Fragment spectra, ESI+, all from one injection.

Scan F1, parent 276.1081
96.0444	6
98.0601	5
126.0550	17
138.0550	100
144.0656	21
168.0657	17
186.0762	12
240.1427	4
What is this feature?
[M+H-H2O]+ of C11H19NO8, probably N-Acetylmuramic Acid, CC(=O)NC1C(O)OC(CO)C(O)C1OC(C)C(=O)O. Likely class: Organooxygen compounds. RT = 0.5 min.
Chance of each structure: N-Acetylmuramic Acid, CC(=O)NC1C(O)OC(CO)C(O)C1OC(C)C(=O)O as [M+H-H2O]+ 77%; CC(O)=NC1C2OCC(O2)C(O)C1OC(C)C(=O)O as [M+H]+ 13%; other 10%
Peak assignments: 186.0762 = C8H12NO4+; 168.0657 = C8H10NO3+; 144.0656 = C6H10NO3+; 138.0550 = C7H8NO2+; 126.0550 = C6H8NO2+; 98.0601 = C5H8NO+; 96.0444 = C5H6NO+

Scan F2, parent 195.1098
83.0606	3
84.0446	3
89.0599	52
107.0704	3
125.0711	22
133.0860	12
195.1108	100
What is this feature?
[M+Na]+ of C8H16N2O2; best candidate, uncertain: N-(4-acetamidobutyl)acetamide, CC(=O)NCCCCNC(C)=O. Another ion of the same compound would help confirm this. RT = 0.5 min.
Peak assignments: 195.1108 = C8H16N2NaO2+ precursor; 125.0711 = C6H9N2O+; 84.0446 = C4H6NO+; 83.0606 = C4H7N2+

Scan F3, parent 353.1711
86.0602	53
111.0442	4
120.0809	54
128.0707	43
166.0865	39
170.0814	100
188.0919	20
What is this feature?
Ion C17H25N2O6+, likely [M+H]+ of C17H24N2O6; structure open. RT = 0.5 min.
Peak assignments: 188.0919 = C8H14NO4+; 170.0814 = C8H12NO3+; 166.0865 = C9H12NO2+; 128.0707 = C6H10NO2+; 120.0809 = C8H10N+; 111.0442 = C6H7O2+; 86.0602 = C4H8NO+

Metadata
Source: Bacillus subtilis
MS platform: Q Exactive
Study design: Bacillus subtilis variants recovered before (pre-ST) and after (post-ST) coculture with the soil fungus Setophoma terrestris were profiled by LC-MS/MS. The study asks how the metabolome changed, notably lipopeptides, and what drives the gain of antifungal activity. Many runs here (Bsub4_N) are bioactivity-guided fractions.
Data set: Bacillus-Fungus interaction IV
Tags: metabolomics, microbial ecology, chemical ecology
